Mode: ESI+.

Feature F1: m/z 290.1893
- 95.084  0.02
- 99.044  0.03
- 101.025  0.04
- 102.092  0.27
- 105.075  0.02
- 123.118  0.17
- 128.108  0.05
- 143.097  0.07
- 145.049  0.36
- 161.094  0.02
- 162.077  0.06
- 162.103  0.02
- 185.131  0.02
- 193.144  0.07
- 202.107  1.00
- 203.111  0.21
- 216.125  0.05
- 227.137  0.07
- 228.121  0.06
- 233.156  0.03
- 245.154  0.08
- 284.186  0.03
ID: Small ions: 128.108 C7H14NO+, 123.118 C9H15+, 102.092 C5H12NO+. Retention 3.1 min.

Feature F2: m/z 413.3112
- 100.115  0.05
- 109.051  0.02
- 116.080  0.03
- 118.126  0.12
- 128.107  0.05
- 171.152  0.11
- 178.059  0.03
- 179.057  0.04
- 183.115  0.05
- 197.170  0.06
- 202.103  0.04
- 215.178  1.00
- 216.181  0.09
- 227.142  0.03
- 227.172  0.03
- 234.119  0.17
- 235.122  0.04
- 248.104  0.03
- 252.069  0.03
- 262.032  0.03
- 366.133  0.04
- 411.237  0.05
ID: Ion formula C21H41N4O4+; adduct and structure open. This scan alone may not settle the call. Retention 3.3 min.

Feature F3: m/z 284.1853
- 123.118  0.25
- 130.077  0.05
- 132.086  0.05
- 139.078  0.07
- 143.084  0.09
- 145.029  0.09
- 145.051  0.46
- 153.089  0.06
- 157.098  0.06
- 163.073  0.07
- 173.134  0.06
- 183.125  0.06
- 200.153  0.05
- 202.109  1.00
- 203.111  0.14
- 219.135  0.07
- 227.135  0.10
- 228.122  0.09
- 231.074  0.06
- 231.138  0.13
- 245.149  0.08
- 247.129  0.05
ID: Tentative composition C15H26NO4+. Confidence 0.84. Retention 3.7 min.
Peaks: 123.118 = C9H15+ | 145.029 = C9H5O2+ | 202.109 = C9H16NO4+ | 228.122 = C11H18NO4+ | 231.138 = C15H19O2+

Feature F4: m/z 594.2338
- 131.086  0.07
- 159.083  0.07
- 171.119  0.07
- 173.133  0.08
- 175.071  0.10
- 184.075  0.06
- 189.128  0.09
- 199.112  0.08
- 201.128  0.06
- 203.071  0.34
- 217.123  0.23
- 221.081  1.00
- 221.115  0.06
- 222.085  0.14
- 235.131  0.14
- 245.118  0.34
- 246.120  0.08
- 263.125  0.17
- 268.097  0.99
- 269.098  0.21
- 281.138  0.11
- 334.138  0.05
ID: Small ions: 173.133 C13H17+, 131.086 C10H11+. Retention 4.5 min.

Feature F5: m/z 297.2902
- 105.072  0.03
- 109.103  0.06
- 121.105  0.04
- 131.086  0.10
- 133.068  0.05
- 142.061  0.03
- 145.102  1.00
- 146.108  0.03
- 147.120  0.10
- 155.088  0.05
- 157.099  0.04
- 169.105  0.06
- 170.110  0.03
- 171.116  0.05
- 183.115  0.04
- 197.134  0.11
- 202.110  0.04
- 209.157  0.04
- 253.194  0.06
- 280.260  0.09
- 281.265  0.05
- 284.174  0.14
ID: Tentatively the lipid FA 14:1 amide of putrescine (C18H36N2O, [M+H]+). This scan alone may not settle the call. Confidence 0.63. Retention 5.1 min.
Peaks: 131.086 = C10H11+ | 145.102 = C11H13+

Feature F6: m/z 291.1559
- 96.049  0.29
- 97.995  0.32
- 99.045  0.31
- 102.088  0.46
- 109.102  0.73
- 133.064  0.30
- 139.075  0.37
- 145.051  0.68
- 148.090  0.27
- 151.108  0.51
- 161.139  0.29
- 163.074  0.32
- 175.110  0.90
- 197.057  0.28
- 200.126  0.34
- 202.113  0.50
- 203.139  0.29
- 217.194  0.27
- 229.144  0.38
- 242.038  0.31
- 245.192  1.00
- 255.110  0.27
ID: Small ions: 151.108 C5H15N2O3+, 109.102 C8H13+, 99.045 C5H7O2+. Retention 5.5 min.

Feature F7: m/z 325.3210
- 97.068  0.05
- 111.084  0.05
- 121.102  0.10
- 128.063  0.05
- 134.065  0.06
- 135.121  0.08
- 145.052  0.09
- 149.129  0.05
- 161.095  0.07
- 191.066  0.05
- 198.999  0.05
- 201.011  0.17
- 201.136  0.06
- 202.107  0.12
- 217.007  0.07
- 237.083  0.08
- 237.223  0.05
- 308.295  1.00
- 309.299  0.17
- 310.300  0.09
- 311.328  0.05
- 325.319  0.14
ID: C20H41N2O+; most likely C20H40N2O as [M+H]+. No structure assigned. Confidence 0.84. Retention 5.6 min.
Peaks: 121.102 = C9H13+ | 308.295 = C20H38NO+ | 325.319 = C20H41N2O+ (precursor)

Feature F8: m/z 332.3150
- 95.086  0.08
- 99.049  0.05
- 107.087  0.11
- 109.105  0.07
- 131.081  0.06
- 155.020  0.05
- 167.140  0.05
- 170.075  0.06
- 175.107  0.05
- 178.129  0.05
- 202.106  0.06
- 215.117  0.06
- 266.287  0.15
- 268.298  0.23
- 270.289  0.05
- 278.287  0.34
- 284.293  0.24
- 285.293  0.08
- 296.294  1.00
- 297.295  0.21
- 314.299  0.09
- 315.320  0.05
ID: Tentative composition C19H42NO3+. This spectrum alone may not be enough to confirm it. Retention 5.8 min.

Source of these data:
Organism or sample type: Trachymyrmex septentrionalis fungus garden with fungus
Instrument: maXis
Sample: material: fungus garden; strain: JKS1884; method: C18 reverse phase, ESI positive, maXis Q-TOF; extract: dichloromethane-methanol 2:1
Dataset: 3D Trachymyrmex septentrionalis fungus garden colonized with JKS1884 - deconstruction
